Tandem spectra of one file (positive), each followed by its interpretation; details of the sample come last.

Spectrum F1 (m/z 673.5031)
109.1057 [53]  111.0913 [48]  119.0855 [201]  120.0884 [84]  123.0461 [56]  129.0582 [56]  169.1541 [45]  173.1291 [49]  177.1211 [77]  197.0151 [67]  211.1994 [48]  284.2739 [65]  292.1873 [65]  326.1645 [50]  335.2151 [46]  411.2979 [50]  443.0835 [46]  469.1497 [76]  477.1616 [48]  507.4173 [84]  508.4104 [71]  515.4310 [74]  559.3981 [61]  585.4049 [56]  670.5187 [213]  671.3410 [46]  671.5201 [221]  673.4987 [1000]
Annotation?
By mass alone: 119.0855 C9H11+, 111.0913 C6H11N2+. tR 10.6 min.

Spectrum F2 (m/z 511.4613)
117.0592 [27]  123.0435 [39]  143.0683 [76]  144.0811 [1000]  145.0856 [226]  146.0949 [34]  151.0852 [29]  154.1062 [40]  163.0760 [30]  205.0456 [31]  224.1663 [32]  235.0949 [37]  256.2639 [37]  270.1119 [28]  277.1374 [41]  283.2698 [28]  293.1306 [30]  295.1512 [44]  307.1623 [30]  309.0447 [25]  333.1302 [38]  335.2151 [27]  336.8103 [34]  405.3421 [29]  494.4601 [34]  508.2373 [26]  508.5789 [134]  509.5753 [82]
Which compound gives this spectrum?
By mass alone: 144.0811 C10H10N+. Formula candidates: C34H59N2O+ (26% of fragment height). tR 12.0 min.

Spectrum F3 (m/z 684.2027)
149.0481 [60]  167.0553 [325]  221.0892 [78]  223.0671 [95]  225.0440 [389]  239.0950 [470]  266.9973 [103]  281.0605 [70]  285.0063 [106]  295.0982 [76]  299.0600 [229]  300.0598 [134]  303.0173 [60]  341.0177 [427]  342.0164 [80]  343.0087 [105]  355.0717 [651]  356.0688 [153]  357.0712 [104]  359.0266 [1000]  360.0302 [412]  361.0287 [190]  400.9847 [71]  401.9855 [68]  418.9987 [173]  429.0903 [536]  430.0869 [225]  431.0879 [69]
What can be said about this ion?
Reads as siloxane background ion. tR 11.6 min.

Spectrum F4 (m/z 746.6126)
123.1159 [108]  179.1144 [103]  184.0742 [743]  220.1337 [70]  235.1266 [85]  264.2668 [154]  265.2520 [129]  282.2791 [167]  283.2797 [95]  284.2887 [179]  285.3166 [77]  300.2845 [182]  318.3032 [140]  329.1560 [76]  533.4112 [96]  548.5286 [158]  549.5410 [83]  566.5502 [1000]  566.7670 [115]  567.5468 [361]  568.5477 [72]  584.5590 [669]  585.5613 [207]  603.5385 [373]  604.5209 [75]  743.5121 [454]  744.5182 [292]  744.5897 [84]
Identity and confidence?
Neutral losses: C6H10O5 to 584.5590, C6H12O6 to 566.5502. By mass alone: 123.1159 C9H15+. tR 11.4 min.

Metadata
Organism: Homo sapiens
Instrument: maXis
Sample: clinical group: cystic fibrosis; material: sputum; extract: ethyl acetate and methanol; method: Bruker maXis Impact II, C18 reversed-phase LC-MS/MS
Title: Longitudinal CF Sputum Samples
Keywords: Cystic Fibrosis
